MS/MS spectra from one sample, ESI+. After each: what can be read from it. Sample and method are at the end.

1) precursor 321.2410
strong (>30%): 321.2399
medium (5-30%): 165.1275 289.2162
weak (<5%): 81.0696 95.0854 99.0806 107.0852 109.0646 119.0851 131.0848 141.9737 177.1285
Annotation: C18H34NaO3+; most likely C18H34O3 as [M+Na]+. No structure assigned. This ion alone may not settle the call. (p = 0.73). Observed at 5.9 min.
Peaks: 321.2399 C18H34NaO3+ precursor | 165.1275 C11H17O+ | 131.0848 C10H11+ | 119.0851 C9H11+ | 109.0646 C7H9O+ | 107.0852 C8H11+ | 99.0806 C6H11O+ | 95.0854 C7H11+ | 81.0696 C6H9+

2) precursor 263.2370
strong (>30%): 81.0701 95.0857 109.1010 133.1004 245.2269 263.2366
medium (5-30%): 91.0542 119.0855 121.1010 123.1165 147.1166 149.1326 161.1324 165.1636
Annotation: The ion is C18H31O+. (p = 1.00). Observed at 5.4 min.
Peaks: 263.2366 C18H31O+ precursor | 245.2269 C18H29+ | 165.1636 C12H21+ | 161.1324 C12H17+ | 149.1326 C11H17+ | 147.1166 C11H15+ | 133.1004 C10H13+ | 123.1165 C9H15+ | 121.1010 C9H13+ | 119.0855 C9H11+ | 109.1010 C8H13+ | 95.0857 C7H11+ | 91.0542 C7H7+ | 81.0701 C6H9+

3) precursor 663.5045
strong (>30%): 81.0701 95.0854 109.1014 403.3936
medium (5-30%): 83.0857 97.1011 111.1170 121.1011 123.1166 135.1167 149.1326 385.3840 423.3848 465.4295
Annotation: C36H71O10+; most likely C36H70O10 as [M+H]+. No structure assigned. (p = 0.79). Observed at 7.0 min.
Peaks: 465.4295 C30H57O3+ | 423.3848 C27H51O3+ | 149.1326 C11H17+ | 135.1167 C10H15+ | 123.1166 C9H15+ | 121.1011 C9H13+ | 111.1170 C8H15+ | 109.1014 C8H13+ | 97.1011 C7H13+ | 95.0854 C7H11+ | 83.0857 C6H11+ | 81.0701 C6H9+

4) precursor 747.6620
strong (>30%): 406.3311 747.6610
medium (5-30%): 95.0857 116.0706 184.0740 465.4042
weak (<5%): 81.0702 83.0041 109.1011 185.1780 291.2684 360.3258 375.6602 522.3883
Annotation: Fragments with one fitting formula: 116.0706 C5H10NO2+, 109.1011 C8H13+, 95.0857 C7H11+, 81.0702 C6H9+. Observed at 6.7 min.

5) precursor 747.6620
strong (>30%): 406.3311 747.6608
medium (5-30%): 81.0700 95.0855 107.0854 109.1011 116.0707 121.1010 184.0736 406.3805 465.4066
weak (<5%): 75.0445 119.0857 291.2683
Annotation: Fragments with one fitting formula: 121.1010 C9H13+, 119.0857 C9H11+, 116.0707 C5H10NO2+, 109.1011 C8H13+, 107.0854 C8H11+, 95.0855 C7H11+, 81.0700 C6H9+, 75.0445 C3H7O2+. Tentative formulas, best first: C46H87N2O5+ (90% of fragment height). Observed at 6.8 min.

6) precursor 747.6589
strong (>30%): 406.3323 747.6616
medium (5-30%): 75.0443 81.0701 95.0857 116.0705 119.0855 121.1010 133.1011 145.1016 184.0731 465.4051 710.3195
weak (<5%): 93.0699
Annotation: Fragments with one fitting formula: 145.1016 C11H13+, 133.1011 C10H13+, 121.1010 C9H13+, 119.0855 C9H11+, 116.0705 C5H10NO2+, 95.0857 C7H11+, 93.0699 C7H9+, 81.0701 C6H9+, 75.0443 C3H7O2+. Observed at 6.9 min.

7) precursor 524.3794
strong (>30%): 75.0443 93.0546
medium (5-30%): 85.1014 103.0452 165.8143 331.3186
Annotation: C26H54NO9+; most likely C26H50O9 as [M+NH4]+. No structure assigned. (p = 0.79). Observed at 6.2 min.
Chance of each structure for C26H50O9 [M+NH4]+: CCCCCCCCCCCCCCCCCOCC(O)COC1OC(C(=O)O)C(O)C(O)C1O (in silico): 0.07 | CC(C)CCCCCCCCCCCCCCOCC(O)COC1OC(C(=O)O)C(O)C(O)C1O (in silico): 0.04 | something else: 0.89
Peaks: 93.0546 C3H9O3+ | 85.1014 C6H13+ | 75.0443 C3H7O2+

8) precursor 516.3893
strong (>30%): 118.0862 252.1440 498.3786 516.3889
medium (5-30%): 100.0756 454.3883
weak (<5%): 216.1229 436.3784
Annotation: Tentatively LDGCC 18:1, CCCCCCCCC=CCCCCCCCC(=O)OCC(O)COC(OCC[N+](C)(C)C)C(=O)[O-] or a related isomer (C28H53NO7, [M+H]+). (p = 0.70). Observed at 5.3 min.
Chance of each structure for C28H53NO7 [M+H]+: LDGCC 18:1, CCCCCCCCC=CCCCCCCCC(=O)OCC(O)COC(OCC[N+](C)(C)C)C(=O)[O-]: 0.28 | something else: 0.72
Peaks: 516.3889 C28H54NO7+ precursor | 498.3786 C28H52NO6+ | 454.3883 C27H52NO4+ | 436.3784 C27H50NO3+ | 252.1440 C10H22NO6+ | 216.1229 C10H18NO4+ | 118.0862 C5H12NO2+ | 100.0756 C5H10NO+

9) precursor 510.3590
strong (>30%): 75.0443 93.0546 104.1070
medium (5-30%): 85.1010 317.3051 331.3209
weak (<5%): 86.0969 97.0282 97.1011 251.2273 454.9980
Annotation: Fragments with one fitting formula: 104.1070 C5H14NO+, 93.0546 C3H9O3+, 85.1010 C6H13+, 75.0443 C3H7O2+. Often a marker: 104.1070 (choline); isomers are possible. Tentative formulas, best first: C32H48NO4+ (91% of fragment height). Observed at 5.8 min.

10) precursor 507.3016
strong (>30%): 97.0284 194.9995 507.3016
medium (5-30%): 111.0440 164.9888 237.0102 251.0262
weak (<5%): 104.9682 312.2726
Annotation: Fragments with one fitting formula: 111.0440 C6H7O2+, 97.0284 C5H5O2+. Observed at 6.5 min.

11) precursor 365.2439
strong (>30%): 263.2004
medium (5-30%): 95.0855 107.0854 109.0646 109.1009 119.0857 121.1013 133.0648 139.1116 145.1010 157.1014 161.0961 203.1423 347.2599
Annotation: Fragments with one fitting formula: 157.1014 C12H13+, 145.1010 C11H13+, 139.1116 C9H15O+, 121.1013 C9H13+, 119.0857 C9H11+, 109.1009 C8H13+, 109.0646 C7H9O+, 107.0854 C8H11+, 95.0855 C7H11+. Observed at 6.5 min.

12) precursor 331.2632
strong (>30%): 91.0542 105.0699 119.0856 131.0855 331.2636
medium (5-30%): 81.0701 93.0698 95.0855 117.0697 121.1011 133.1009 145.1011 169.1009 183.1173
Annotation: C22H35O2+; most likely C22H34O2 as [M+H]+. No structure assigned. (p = 0.81). Observed at 5.7 min.
Peaks: 331.2636 C22H35O2+ precursor | 169.1009 C13H13+ | 145.1011 C11H13+ | 133.1009 C10H13+ | 131.0855 C10H11+ | 121.1011 C9H13+ | 119.0856 C9H11+ | 117.0697 C9H9+ | 105.0699 C8H9+ | 95.0855 C7H11+ | 93.0698 C7H9+ | 91.0542 C7H7+ | 81.0701 C6H9+

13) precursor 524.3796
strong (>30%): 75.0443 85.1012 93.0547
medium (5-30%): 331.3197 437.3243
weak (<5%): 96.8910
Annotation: C26H54NO9+; most likely C26H50O9 as [M+NH4]+. No structure assigned. (p = 0.79). Observed at 6.0 min.
Chance of each structure for C26H50O9 [M+NH4]+: CCCCCCCCCCCCCCCCCOCC(O)COC1OC(C(=O)O)C(O)C(O)C1O (in silico): 0.07 | CC(C)CCCCCCCCCCCCCCOCC(O)COC1OC(C(=O)O)C(O)C(O)C1O (in silico): 0.04 | something else: 0.89
Peaks: 331.3197 C20H43O3+ | 93.0547 C3H9O3+ | 85.1012 C6H13+ | 75.0443 C3H7O2+

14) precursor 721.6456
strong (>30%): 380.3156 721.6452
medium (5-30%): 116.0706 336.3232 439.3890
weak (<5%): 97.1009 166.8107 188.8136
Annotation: Tentative formulas, best first: C44H85N2O5+ (73% of fragment height). Assuming C44H85N2O5+: fragments: 439.3890 C26H51N2O3+, 380.3156 C23H42NO3+, 116.0706 C5H10NO2+, 97.1009 C7H13+. Observed at 7.0 min.

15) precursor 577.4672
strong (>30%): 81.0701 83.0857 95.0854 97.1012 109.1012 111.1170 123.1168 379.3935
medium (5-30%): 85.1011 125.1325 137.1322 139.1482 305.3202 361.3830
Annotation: Likely CC(O)CCCCCCCCCCCCCCCCCCCCCC(O)CCOC1OC(CO)C(O)C(O)C1O or a close isomer (C32H64O8, [M+H]+). Likely class: Fatty Acyls. (p = 0.77). Observed at 6.2 min.
Chance of each structure for C32H64O8 [M+H]+: CC(O)CCCCCCCCCCCCCCCCCCCCCC(O)CCOC1OC(CO)C(O)C(O)C1O: 0.77 | something else: 0.23
Peaks: 379.3935 C26H51O+ | 305.3202 C22H41+ | 139.1482 C10H19+ | 137.1322 C10H17+ | 125.1325 C9H17+ | 123.1168 C9H15+ | 111.1170 C8H15+ | 109.1012 C8H13+ | 97.1012 C7H13+ | 95.0854 C7H11+ | 85.1011 C6H13+ | 83.0857 C6H11+ | 81.0701 C6H9+

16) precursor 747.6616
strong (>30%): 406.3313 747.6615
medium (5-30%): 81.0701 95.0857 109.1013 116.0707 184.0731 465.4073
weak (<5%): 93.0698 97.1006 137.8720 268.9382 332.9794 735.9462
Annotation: Tentative formulas, best first: C46H87N2O5+ (73% of fragment height). Assuming C46H87N2O5+: fragment formulas: 406.3313 C25H44NO3+, 116.0707 C5H10NO2+, 109.1013 C8H13+, 97.1006 C7H13+, 95.0857 C7H11+, 93.0698 C7H9+, 81.0701 C6H9+. Observed at 6.6 min.

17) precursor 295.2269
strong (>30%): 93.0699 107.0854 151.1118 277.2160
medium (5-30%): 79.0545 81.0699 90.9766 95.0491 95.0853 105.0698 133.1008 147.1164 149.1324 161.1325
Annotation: C18H31O3+; most likely C18H30O3 as [M+H]+. No structure assigned. (p = 0.97). Observed at 5.4 min.
Peaks: 277.2160 C18H29O2+ | 161.1325 C12H17+ | 151.1118 C10H15O+ | 149.1324 C11H17+ | 147.1164 C11H15+ | 133.1008 C10H13+ | 107.0854 C8H11+ | 105.0698 C8H9+ | 95.0853 C7H11+ | 95.0491 C6H7O+ | 93.0699 C7H9+ | 81.0699 C6H9+ | 79.0545 C6H7+

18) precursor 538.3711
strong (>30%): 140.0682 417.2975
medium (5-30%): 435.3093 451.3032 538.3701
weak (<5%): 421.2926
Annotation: Tentative composition C28H53NNaO7+. This scan alone may not settle the call. (p = 0.73). Observed at 5.3 min.
Peaks: 538.3701 C28H53NNaO7+ precursor | 451.3032 C24H44NaO6+ | 417.2975 C24H42NaO4+ | 140.0682 C5H11NNaO2+

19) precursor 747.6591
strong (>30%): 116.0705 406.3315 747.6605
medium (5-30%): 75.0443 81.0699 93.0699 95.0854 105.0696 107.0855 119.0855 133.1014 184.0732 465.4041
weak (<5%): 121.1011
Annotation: Fragments with one fitting formula: 133.1014 C10H13+, 121.1011 C9H13+, 119.0855 C9H11+, 116.0705 C5H10NO2+, 107.0855 C8H11+, 105.0696 C8H9+, 95.0854 C7H11+, 93.0699 C7H9+, 81.0699 C6H9+, 75.0443 C3H7O2+. Tentative formulas, best first: C46H87N2O5+ (87% of fragment height). Observed at 6.9 min.

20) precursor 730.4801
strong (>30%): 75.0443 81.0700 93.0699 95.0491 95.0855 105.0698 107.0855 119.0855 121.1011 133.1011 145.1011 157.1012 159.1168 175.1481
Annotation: Fragments with one fitting formula: 159.1168 C12H15+, 157.1012 C12H13+, 145.1011 C11H13+, 133.1011 C10H13+, 121.1011 C9H13+, 119.0855 C9H11+, 107.0855 C8H11+, 105.0698 C8H9+, 95.0855 C7H11+, 95.0491 C6H7O+, 93.0699 C7H9+, 81.0700 C6H9+, 75.0443 C3H7O2+. Tentative formulas, best first: C42H69NO7P+ (100% of fragment height). Observed at 6.9 min.

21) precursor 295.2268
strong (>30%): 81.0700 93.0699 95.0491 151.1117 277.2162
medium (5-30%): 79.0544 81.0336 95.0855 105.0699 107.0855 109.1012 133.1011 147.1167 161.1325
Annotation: C18H31O3+; most likely C18H30O3 as [M+H]+. No structure assigned. Likely class: Fatty Acyls. (p = 0.98). Observed at 5.3 min.
Peaks: 277.2162 C18H29O2+ | 161.1325 C12H17+ | 151.1117 C10H15O+ | 147.1167 C11H15+ | 133.1011 C10H13+ | 109.1012 C8H13+ | 107.0855 C8H11+ | 105.0699 C8H9+ | 95.0855 C7H11+ | 95.0491 C6H7O+ | 93.0699 C7H9+ | 81.0700 C6H9+ | 81.0336 C5H5O+ | 79.0544 C6H7+

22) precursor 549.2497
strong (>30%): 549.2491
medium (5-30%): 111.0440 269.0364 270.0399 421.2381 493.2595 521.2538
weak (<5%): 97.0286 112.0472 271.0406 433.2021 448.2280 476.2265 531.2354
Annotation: Neutral losses: CO to 521.2538. Fragments with one fitting formula: 111.0440 C6H7O2+, 97.0286 C5H5O2+. Observed at 6.9 min.

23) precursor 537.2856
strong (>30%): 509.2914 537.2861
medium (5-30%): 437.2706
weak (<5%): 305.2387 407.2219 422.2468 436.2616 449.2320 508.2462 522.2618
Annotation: C33H37N4O3+; most likely C33H36N4O3 as [M+H]+. No structure assigned. (p = 0.72). Observed at 6.9 min.
Chance of each structure for C33H36N4O3 [M+H]+: C=Cc1c(C)c2[nH]c1=CC1=NC(=Cc3[nH]c4c(c3C)C(=O)OC(=O)C4C3N=C(C=2)C(C)C3CCC)C(CC)=C1C: 0.14 | C=Cc1c(C)c2cc3nc(c(C)c4nc(cc5[nH]c(cc1[nH]2)c(C)c5CC)C(C)=C4)C(CCC(=O)OC=O)C3C: 0.10 | C=Cc1c2[nH]c(c1C)C=C1NC(=C3CC(=O)OC(=O)c4c3[nH]c(c4C)C=c3[nH]c(c(C)c3CC)=C2)C(CC)C1C: 0.04 | something else: 0.72
Peaks: 537.2861 C33H37N4O3+ precursor | 522.2618 C32H34N4O3+• | 509.2914 C32H37N4O2+ | 449.2320 C29H29N4O+ | 437.2706 C29H33N4+ | 422.2468 C30H32NO+ | 407.2219 C27H27N4+

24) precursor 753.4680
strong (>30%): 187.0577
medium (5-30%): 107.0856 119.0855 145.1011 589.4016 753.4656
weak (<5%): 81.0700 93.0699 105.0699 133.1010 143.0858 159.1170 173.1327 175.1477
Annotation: C46H66NaO7+; most likely C46H66O7 as [M+Na]+. No structure assigned. (p = 0.72). Observed at 6.9 min.
Chance of each structure for C46H66O7 [M+Na]+: Myxoxanthophyll, CC(C=CC=C(C)C=CC=C(C)C=CC(OC1OC(C)C(O)C(O)C1O)C(C)(C)O)=CC=CC=C(C)C=CC=C(C)C=CC1=C(C)CC(O)CC1(C)C: 0.16 | something else: 0.84
Peaks: 753.4656 C46H66NaO7+ precursor | 589.4016 C40H54NaO2+ | 187.0577 C6H12NaO5+ | 173.1327 C13H17+ | 159.1170 C12H15+ | 145.1011 C11H13+ | 133.1010 C10H13+ | 119.0855 C9H11+ | 107.0856 C8H11+ | 93.0699 C7H9+

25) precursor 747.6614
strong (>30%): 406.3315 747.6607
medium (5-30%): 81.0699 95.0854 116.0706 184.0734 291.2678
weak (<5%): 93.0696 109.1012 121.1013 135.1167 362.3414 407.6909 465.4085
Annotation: Fragments with one fitting formula: 121.1013 C9H13+, 116.0706 C5H10NO2+, 109.1012 C8H13+, 95.0854 C7H11+, 93.0696 C7H9+, 81.0699 C6H9+. Tentative formulas, best first: C46H87N2O5+ (87% of fragment height). Observed at 7.0 min.

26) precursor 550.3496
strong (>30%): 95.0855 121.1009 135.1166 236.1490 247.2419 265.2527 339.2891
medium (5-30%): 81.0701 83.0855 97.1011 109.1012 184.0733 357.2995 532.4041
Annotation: Tentative composition C27H53NO8P+. This ion alone may not settle the call. (p = 0.59). Observed at 5.5 min.
Peaks: 357.2995 C21H41O4+ | 339.2891 C21H39O3+ | 265.2527 C18H33O+ | 247.2419 C18H31+ | 236.1490 C10H22NO5+ | 184.0733 C5H15NO4P+ | 135.1166 C10H15+ | 121.1009 C9H13+ | 109.1012 C8H13+ | 97.1011 C7H13+ | 95.0855 C7H11+ | 83.0855 C6H11+ | 81.0701 C6H9+

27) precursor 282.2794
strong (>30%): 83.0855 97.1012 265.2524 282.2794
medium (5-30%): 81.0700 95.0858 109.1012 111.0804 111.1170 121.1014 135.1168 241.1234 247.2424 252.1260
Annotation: A weak lead: FA 18:1 amide, C18H35NO, [M+H]+. (p = 0.51). Observed at 6.8 min.
Peaks: 282.2794 C18H36NO+ precursor | 265.2524 C18H33O+ | 247.2424 C18H31+ | 135.1168 C10H15+ | 121.1014 C9H13+ | 111.1170 C8H15+ | 111.0804 C7H11O+ | 109.1012 C8H13+ | 97.1012 C7H13+ | 95.0858 C7H11+ | 83.0855 C6H11+ | 81.0700 C6H9+

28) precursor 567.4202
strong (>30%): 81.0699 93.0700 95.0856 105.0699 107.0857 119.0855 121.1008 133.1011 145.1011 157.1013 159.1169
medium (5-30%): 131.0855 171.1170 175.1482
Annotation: C40H55O2+; most likely C40H54O2 as [M+H]+. No structure assigned. (p = 0.84). Observed at 6.9 min.
Chance of each structure for C40H54O2 [M+H]+: Diatoxanthin, CC(C#CC1=C(C)CC(O)CC1(C)C)=CC=CC(C)=CC=CC=C(C)C=CC=C(C)C=CC1=C(C)CC(O)CC1(C)C: 0.11 | something else: 0.89
Peaks: 175.1482 C13H19+ | 171.1170 C13H15+ | 159.1169 C12H15+ | 157.1013 C12H13+ | 145.1011 C11H13+ | 133.1011 C10H13+ | 131.0855 C10H11+ | 121.1008 C9H13+ | 119.0855 C9H11+ | 107.0857 C8H11+ | 105.0699 C8H9+ | 95.0856 C7H11+ | 93.0700 C7H9+ | 81.0699 C6H9+

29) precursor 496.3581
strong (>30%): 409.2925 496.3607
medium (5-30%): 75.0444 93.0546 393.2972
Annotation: Tentative composition C26H51NNaO6+. This scan alone may not settle the call. (p = 0.50). Observed at 5.3 min.
Peaks: 496.3607 C26H51NNaO6+ precursor | 409.2925 C22H42NaO5+ | 393.2972 C22H42NaO4+ | 93.0546 C3H9O3+ | 75.0444 C3H7O2+

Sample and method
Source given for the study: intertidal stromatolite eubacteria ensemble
Acquired on: Q Exactive
Study design: Stromatolite substrate cores from an intertidal barrage pool were sampled in triplicate at flagged sites over two days, with a few samples from a second site. The study profiles metabolites by depth in the core and by pool region, paired with water DOM samples.
Preparation in this study: Dried or wet substrate cores extracted with 100% methanol; reverse-phase C18 LC-MS/MS on Q Exactive, positive ESI.
Extract: methanol (100%)
Method: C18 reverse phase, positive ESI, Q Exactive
Material: stromatolite substrate core
Setting: Middle of pool
Core depth: top
Time: day 2
Dataset: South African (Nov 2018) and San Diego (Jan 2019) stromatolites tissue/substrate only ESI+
